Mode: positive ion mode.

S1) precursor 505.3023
70.0660;93 C4H8N+ / 86.0971;13 C5H12N+ / 136.0758;24 C8H10NO+ / 183.1492;3 / 229.1548;100 C11H21N2O3+ / 249.1599;7 C14H21N2O2+
Call: Tentatively CCC(C)C(NC(=O)C1CCCN1C(=O)C(NC(=O)C(N)Cc1ccc(O)cc1)C(C)CC)C(=O)O or a related isomer (C26H40N4O6, [M+H]+). CE 30.

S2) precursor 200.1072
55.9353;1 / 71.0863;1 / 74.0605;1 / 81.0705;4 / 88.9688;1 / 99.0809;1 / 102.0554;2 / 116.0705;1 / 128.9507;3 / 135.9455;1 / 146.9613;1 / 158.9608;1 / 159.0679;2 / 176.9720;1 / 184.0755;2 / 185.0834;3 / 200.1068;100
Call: No confident formula. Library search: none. CE 30.

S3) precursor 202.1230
159.0677;6 C10H9NO+• / 160.0755;1 C10H10NO+ loss of C3H6 / 202.1225;100 C13H16NO+ precursor
Call: C13H16NO+; most likely C13H15NO as [M+H]+. No structure assigned. Likely class: Quinolines and derivatives. CE 30.
Structure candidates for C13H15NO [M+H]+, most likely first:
- 46% 2-butyl-1H-quinolin-4-one, CCCCc1cc(=O)c2ccccc2[nH]1
- 7% 2-(2-methylpropyl)-1H-quinolin-4-one, CC(C)Cc1cc(=O)c2ccccc2[nH]1
- 47% other

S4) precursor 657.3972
70.0658;84 C4H8N+ / 72.0814;25 C4H10N+ / 98.0603;6 C5H8NO+ / 120.0810;2 / 126.0549;8 C6H8NO2+ / 166.0859;2 / 167.1176;2 / 169.1331;5 C9H17N2O+ / 171.1489;16 C9H19N2O+ / 195.1122;4 / 197.1282;6 C10H17N2O2+ / 199.1437;12 C10H19N2O2+ / 263.1385;63 / 296.1953;2 / 360.1910;100 C17H24N6O3+• / 459.2587;7 / 657.3962;24 C34H53N6O7+ precursor
Call: Tentatively CC(C)C(N)C(=O)NC(C(=O)NC(C(=O)N1CCCC1C(=O)N1CCCC1C(=O)NC(Cc1ccccc1)C(=O)O)C(C)C)C(C)C or a related isomer (C34H52N6O7, [M+H]+). Likely class: Polypeptides. CE 30.
Structure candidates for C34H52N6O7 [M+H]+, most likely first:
- 68% CC(C)C(N)C(=O)NC(C(=O)NC(C(=O)N1CCCC1C(=O)N1CCCC1C(=O)NC(Cc1ccccc1)C(=O)O)C(C)C)C(C)C
- 32% other

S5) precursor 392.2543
86.0969;68 C5H12N+ / 120.0807;100 C8H10N+ / 199.1801;4 / 227.1747;3 / 233.1642;37 / 245.1853;6 / 261.1590;32 / 279.1307;3 / 392.2530;5 C21H34N3O4+ precursor
Call: Tentatively Phe-Leu-Ile, CCC(C)C(NC(=O)C(CC(C)C)NC(=O)C(N)Cc1ccccc1)C(=O)O or a related isomer (C21H33N3O4, [M+H]+). Likely class: Polypeptides. CE 30.

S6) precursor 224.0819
179.0601;20 C12H7N2+ loss of CH3NO / 207.0549;100 C13H7N2O+ loss of NH3 / 224.0814;19 C13H10N3O+ precursor
Call: [M+H]+ of C13H9N3O, probably phenazine-1-carboxamide, NC(=O)c1cccc2nc3ccccc3nc12. Likely class: Diazanaphthalenes. CE 30.
Structure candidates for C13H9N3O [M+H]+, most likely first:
- 86% phenazine-1-carboxamide, NC(=O)c1cccc2nc3ccccc3nc12
- 14% other

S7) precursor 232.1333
159.0680;12 C10H9NO+• / 162.0550;10 C9H8NO2+ loss of C5H10 / 172.0754;2 C11H10NO+ loss of C3H8O / 175.0628;1 / 186.0911;2 C12H12NO+ loss of C2H6O / 232.1332;100 C14H18NO2+ precursor
Call: Tentatively 1-hydroxy-2-pentylquinolin-4-one, CCCCCc1cc(=O)c2ccccc2n1O (C14H17NO2, [M+H]+). Likely class: Quinolines and derivatives. CE 30.
Structure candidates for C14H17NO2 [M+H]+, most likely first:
- 56% 1-hydroxy-2-pentylquinolin-4-one, CCCCCc1cc(=O)c2ccccc2n1O
- 44% other

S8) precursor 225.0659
179.0601;25 C12H7N2+ loss of CH2O2 / 207.0550;100 C13H7N2O+ loss of H2O / 225.0655;75 C13H9N2O2+ precursor
Call: [M+H]+ of C13H8N2O2, probably phenazine-1-carboxylic acid, O=C(O)c1cccc2nc3ccccc3nc12. Likely class: Diazanaphthalenes. CE 30.
Structure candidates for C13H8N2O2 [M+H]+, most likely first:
- 90% phenazine-1-carboxylic acid, O=C(O)c1cccc2nc3ccccc3nc12
- 10% other
